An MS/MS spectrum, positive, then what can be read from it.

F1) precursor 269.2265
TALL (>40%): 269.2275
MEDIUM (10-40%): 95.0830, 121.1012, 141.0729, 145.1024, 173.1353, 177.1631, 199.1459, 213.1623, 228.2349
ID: Assigned ions: 177.1631 C13H21+, 121.1012 C9H13+. Ion formula probably C20H29+. It comes off at 10.3 min.

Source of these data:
Instrument: maXis
Preparation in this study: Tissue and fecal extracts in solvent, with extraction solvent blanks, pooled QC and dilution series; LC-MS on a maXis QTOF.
Study design: Untargeted metabolomics of mouse tissues (feces, cecum, small and fetal intestine, placenta, brain) in a murine model of autism. Dams were given Streptococcus or saline, and PIC or saline control treatments, and offspring and maternal samples were profiled.
Run type: pooled QC
Data set: CalTech murine model autism study
